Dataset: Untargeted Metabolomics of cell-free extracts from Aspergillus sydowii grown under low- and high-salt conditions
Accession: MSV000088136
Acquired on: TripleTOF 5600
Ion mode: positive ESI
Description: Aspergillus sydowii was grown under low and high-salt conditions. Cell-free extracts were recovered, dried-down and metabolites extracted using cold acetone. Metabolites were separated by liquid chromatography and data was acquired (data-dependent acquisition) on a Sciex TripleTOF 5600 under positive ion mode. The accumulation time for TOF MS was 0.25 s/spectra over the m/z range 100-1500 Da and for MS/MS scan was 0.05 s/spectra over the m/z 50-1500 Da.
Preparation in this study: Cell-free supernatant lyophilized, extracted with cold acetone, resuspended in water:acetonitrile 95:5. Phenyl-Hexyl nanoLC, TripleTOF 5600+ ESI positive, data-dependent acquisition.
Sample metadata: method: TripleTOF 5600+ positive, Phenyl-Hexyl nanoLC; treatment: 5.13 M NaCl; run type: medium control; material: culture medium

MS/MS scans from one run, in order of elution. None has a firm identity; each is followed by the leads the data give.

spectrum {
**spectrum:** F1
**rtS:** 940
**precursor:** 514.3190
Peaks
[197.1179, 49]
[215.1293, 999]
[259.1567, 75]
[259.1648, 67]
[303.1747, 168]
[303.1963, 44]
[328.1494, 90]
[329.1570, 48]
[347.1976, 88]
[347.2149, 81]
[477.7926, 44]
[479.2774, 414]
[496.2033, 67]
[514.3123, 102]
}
Likely formula C23H44O11 ([M+NH4]+, ion C23H48NO11+). A better scan would help confirm this. (p = 0.78).
Ranked candidates for C23H44O11 [M+NH4]+: O=C(O)CCCCCCCC(=O)OCCOCCOCCOCCOCCOCCOCCO (in silico), p=0.11; O=C(CCCCCCCC(=O)OCCOCCOCCOCCO)OCCOCCOCCO (in silico), p=0.05; not listed, p=0.84
Peak assignments: 197.1179: C11H17O3+; 215.1293: C11H19O4+

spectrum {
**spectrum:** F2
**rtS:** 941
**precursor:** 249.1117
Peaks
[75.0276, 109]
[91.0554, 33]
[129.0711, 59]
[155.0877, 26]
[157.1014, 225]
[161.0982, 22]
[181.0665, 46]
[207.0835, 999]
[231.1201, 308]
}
Ion formula probably C12H18NaO4+. This ion alone may not settle the call.

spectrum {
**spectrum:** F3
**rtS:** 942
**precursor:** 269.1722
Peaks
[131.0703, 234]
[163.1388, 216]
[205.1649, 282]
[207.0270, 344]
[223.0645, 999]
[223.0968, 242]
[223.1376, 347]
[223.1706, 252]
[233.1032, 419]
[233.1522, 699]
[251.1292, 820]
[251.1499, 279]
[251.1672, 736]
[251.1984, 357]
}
Mass differences fit 2 H2O to 233.1522.

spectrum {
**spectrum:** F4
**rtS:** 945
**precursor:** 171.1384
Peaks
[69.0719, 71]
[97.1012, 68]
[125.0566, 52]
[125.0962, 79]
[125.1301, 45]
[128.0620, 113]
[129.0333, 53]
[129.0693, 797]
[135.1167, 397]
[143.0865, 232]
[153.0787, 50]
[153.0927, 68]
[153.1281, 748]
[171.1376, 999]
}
Likely formula C10H18O2 ([M+H]+, ion C10H19O2+). (p = 0.96).
Peak assignments: 97.1012: C7H13+ (loss of C3H6O2); 125.0962: C8H13O+ (loss of C2H6O); 135.1167: C10H15+ (loss of 2 H2O); 153.1281: C10H17O+ (loss of H2O); 171.1376: C10H19O2+ (precursor)

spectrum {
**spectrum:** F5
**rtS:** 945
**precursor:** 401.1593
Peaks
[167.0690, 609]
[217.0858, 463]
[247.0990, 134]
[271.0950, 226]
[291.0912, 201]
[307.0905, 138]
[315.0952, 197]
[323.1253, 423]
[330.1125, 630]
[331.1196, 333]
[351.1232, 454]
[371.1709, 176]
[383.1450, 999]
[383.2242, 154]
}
Ion formula probably C22H25O7+.

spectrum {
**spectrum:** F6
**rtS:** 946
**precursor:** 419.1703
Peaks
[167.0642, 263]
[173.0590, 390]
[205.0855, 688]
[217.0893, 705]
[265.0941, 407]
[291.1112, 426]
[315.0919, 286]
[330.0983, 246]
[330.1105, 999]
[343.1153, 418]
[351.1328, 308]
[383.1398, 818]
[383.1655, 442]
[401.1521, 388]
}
[M+H]+ of C22H26O8; best candidate, uncertain: syringaresinol, COc1cc(C2OCC3C(c4cc(OC)c(O)c(OC)c4)OCC23)cc(OC)c1O.

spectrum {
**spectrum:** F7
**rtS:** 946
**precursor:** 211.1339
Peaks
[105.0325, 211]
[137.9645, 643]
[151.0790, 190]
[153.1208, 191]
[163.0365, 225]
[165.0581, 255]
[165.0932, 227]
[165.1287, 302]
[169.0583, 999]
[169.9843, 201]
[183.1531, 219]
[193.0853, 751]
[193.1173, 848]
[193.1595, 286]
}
Mass differences fit CH2O2 to 165.1287, C2H6O to 165.0932.

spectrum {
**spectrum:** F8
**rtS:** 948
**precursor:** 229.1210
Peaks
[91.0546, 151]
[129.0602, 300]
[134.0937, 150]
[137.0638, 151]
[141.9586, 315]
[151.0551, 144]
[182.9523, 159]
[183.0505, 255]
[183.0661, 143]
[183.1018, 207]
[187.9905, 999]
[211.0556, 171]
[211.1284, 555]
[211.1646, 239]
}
Low-mass fragments fit 91.0546 C7H7+.

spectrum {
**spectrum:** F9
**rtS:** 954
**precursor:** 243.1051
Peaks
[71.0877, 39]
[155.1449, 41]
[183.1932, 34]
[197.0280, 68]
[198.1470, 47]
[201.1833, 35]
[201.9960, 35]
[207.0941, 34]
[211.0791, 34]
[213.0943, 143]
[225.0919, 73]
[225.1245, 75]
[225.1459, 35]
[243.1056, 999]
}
Mass differences fit CH2O to 213.0943, CH4O to 211.0791. Low-mass fragments fit 155.1449 C10H19O+.

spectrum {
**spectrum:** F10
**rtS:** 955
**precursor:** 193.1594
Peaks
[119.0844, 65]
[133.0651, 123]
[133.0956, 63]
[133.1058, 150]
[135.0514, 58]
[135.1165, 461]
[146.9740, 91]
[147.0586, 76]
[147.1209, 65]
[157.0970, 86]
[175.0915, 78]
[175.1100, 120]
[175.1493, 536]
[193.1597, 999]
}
Likely formula C13H20O ([M+H]+, ion C13H21O+). (p = 0.84).
Ranked candidates for C13H20O [M+H]+: beta-ionone, CC(=O)C=CC1=C(C)CCCC1(C)C, p=0.19; Ionone, CC(=O)C=CC1C(C)=CCCC1(C)C, p=0.12; 4-(4,6,6-trimethylcyclohex-3-en-1-yl)but-3-en-2-one, CC(=O)C=CC1CC=C(C)CC1(C)C, p=0.07; 4-(2,6,6-trimethylcyclohex-2-en-1-ylidene)butan-2-one, CC(=O)CC=C1C(C)=CCCC1(C)C, p=0.06; Cycloionone, CC1=CC=C2C(C)(C)CCCC2(C)O1, p=0.04; not listed, p=0.52
Peak assignments: 119.0844: C9H11+ (loss of C4H10O); 135.1165: C10H15+ (loss of C3H6O); 175.1493: C13H19+ (loss of H2O); 193.1597: C13H21O+ (precursor)

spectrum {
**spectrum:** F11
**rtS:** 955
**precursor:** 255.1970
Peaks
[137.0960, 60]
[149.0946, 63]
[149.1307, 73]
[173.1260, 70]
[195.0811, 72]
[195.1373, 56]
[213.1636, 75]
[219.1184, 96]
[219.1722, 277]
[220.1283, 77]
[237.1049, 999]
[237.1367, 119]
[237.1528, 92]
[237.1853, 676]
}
Ion formula probably C15H27O3+.

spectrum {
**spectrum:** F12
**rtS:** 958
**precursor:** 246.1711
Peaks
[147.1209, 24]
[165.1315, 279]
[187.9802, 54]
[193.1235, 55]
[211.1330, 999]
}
Ion formula probably C12H24NO4+. (p = 0.89).
Peak assignments: 193.1235: C12H17O2+ (loss of 2 H2O + NH3); 211.1330: C12H19O3+ (loss of H2O + NH3)

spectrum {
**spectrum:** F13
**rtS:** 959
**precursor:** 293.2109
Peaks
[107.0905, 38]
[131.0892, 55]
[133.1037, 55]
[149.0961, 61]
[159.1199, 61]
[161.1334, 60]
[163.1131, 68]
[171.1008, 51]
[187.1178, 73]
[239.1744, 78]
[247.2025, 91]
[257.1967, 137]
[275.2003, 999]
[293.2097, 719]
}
Likely formula C18H28O3 ([M+H]+, ion C18H29O3+). (p = 0.88).
Peak assignments: 149.0961: C10H13O+ (loss of C8H16O2); 161.1334: C12H17+ (loss of C6H12O3); 163.1131: C11H15O+ (loss of C7H14O2); 171.1008: C9H15O3+ (loss of C9H14); 275.2003: C18H27O2+ (loss of H2O); 293.2097: C18H29O3+ (precursor)

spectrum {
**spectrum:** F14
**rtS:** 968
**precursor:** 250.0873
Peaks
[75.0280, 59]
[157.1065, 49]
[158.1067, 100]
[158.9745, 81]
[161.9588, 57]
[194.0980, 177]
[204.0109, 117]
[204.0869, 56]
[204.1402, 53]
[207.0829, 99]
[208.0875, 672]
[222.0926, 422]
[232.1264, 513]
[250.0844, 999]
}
Ion formula probably C16H12NO2+. (p = 0.61).
Ranked candidates for C16H11NO2 [M+H]+: 4-(Phenylamino)naphthalene-1,2-dione, O=C1C=C(Nc2ccccc2)c2ccccc2C1=O, p=0.15; not listed, p=0.85
Peak assignments: 194.0980: C14H12N+ (loss of C2O2); 207.0829: C15H11O+ (loss of HNCO); 222.0926: C15H12NO+ (loss of CO); 250.0844: C16H12NO2+ (precursor)

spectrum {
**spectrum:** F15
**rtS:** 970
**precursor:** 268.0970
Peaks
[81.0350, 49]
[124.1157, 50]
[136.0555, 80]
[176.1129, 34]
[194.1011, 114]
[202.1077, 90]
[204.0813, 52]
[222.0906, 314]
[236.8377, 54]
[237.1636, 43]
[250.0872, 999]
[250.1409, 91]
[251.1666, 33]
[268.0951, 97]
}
Mass differences fit H2O to 250.0872, CH2O2 to 222.0906.

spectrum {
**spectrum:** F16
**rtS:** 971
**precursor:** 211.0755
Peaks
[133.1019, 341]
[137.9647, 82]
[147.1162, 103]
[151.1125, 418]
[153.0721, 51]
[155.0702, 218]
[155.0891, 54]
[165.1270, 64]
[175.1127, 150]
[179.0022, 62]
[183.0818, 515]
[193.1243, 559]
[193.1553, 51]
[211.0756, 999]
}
Ion formula probably C14H11O2+. This ion alone may not settle the call.

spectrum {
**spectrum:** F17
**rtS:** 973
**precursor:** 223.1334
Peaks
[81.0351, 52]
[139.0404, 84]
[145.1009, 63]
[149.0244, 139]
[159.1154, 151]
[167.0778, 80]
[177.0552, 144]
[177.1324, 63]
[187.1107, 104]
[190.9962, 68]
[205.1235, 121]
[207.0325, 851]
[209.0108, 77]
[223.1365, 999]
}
Mass differences fit H2O to 205.1235. Low-mass fragments fit 81.0351 C5H5O+.

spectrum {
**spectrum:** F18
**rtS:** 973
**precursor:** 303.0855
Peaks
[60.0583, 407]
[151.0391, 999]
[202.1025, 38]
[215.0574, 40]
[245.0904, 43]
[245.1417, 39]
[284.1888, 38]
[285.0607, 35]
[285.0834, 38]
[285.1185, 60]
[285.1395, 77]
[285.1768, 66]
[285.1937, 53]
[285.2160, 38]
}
Ranked ion formulas (unconfirmed): C16H15O6+ (score 0.70, explains 39%). Top candidate: [M+H]+ of C16H14O6. If C16H15O6+: fragments: 215.0574 C9H11O6+, 151.0391 C8H7O3+.

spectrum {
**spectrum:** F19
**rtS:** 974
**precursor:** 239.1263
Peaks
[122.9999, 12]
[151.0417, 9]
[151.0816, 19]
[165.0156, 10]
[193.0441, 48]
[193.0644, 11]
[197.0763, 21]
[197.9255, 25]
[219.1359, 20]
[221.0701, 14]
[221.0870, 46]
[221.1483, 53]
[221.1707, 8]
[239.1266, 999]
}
Ion formula probably C11H20NaO4+. This ion alone may not settle the call.

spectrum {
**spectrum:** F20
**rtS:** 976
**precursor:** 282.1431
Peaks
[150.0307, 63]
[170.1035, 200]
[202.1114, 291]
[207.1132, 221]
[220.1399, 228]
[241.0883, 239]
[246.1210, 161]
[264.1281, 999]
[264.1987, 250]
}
Mass differences fit 2 H2O to 246.1210, C2H5NO2 to 207.1132.

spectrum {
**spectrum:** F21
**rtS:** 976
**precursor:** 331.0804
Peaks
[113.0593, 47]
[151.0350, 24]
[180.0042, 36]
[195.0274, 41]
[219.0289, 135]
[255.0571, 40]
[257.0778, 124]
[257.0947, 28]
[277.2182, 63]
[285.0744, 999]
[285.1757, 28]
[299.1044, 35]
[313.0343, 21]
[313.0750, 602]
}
Ion formula probably C17H15O7+. A better scan would help confirm this. (p = 0.86).
Peak assignments: 113.0593: C6H9O2+; 195.0274: C9H7O5+ (loss of C8H8O2); 219.0289: C11H7O5+ (loss of C6H8O2); 285.0744: C16H13O5+ (loss of CH2O2)

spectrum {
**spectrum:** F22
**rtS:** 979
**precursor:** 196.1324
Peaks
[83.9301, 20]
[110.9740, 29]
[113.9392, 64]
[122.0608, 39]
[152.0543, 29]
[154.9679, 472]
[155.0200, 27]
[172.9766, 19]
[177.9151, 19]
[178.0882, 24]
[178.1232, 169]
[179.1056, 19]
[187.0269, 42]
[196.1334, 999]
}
Ion formula probably C11H18NO2+.

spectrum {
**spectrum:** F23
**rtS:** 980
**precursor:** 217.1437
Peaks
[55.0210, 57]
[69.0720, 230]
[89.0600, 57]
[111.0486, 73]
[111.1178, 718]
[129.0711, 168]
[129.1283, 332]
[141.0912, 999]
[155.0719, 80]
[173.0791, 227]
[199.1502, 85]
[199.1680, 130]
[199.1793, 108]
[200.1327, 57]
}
Ranked ion formulas (unconfirmed): C11H21O4+ (score 0.67, explains 52%). Top candidate: [M+H]+ of C11H20O4. If C11H21O4+: main product ions: 155.0719 C8H11O3+, 141.0912 C8H13O2+, 129.1283 C8H17O+, 129.0711 C10H9+, 111.1178 C8H15+, 89.0600 C4H9O2+.

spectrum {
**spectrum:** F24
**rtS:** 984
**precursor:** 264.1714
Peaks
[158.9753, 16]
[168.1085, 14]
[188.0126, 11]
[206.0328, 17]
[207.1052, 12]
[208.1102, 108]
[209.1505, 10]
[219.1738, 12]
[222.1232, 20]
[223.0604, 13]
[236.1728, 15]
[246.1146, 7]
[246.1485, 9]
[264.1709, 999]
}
Mass differences fit C3H6 to 222.1232, C4H8 to 208.1102.

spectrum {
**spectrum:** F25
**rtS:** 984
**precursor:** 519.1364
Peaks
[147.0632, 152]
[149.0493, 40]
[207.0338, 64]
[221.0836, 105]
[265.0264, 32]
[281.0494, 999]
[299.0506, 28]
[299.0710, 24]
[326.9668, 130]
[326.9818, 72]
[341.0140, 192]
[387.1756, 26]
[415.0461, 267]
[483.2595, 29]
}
Reads as siloxane background ion. (p = 0.95)

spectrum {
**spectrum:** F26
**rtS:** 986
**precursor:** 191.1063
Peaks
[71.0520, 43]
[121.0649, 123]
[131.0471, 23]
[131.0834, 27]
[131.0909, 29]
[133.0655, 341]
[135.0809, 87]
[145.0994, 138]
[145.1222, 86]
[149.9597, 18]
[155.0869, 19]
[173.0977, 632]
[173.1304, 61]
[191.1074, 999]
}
Ranked ion formulas (unconfirmed): C12H15O2+ (score 0.95, explains 49%). Top candidate: [M+H]+ of C12H14O2. If C12H15O2+: fragments: 173.0977 C12H13O+, 135.0809 C9H11O+, 133.0655 C9H9O+, 121.0649 C8H9O+.

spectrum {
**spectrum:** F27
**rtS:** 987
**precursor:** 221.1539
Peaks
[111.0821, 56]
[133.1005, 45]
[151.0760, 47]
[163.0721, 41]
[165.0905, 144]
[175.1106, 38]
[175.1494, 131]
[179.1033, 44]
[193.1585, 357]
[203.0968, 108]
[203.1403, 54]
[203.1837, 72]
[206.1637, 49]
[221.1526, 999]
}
Ion formula probably C14H21O2+. A better scan would help confirm this. (p = 0.83).
Peak assignments: 111.0821: C7H11O+ (loss of C7H10O); 133.1005: C10H13+ (loss of C4H8O2); 151.0760: C9H11O2+ (loss of C5H10); 165.0905: C10H13O2+ (loss of C4H8); 175.1106: C12H15O+ (loss of C2H6O); 175.1494: C13H19+ (loss of CH2O2); 193.1585: C13H21O+ (loss of CO); 221.1526: C14H21O2+ (precursor)

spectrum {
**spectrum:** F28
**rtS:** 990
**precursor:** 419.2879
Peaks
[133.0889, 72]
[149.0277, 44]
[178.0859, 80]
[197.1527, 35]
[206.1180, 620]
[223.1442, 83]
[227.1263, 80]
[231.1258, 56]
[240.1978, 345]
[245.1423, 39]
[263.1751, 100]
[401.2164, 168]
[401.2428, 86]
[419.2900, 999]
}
Ion formula probably C24H39N2O4+. A better scan would help confirm this. (p = 0.71).
Ranked candidates for C24H38N2O4 [M+H]+: Valbenazine, COc1cc2c(cc1OC)C1CC(OC(=O)C(N)C(C)C)C(CC(C)C)CN1CC2, p=0.12; not listed, p=0.88
Peak assignments: 178.0859: C10H12NO2+; 197.1527: C12H21O2+; 206.1180: C12H16NO2+; 223.1442: C12H19N2O2+ (loss of C12H20O2); 227.1263: C12H19O4+ (loss of C12H20N2); 240.1978: C14H26NO2+ (loss of C10H13NO2); 263.1751: C15H23N2O2+ (loss of C9H16O2); 419.2900: C24H39N2O4+ (precursor)

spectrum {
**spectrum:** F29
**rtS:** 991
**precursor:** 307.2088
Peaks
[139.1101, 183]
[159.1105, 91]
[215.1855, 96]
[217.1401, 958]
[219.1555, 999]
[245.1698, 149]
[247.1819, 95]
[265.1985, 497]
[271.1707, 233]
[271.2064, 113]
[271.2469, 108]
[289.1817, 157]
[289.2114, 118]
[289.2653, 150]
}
Mass differences fit C2H2O to 265.1985.
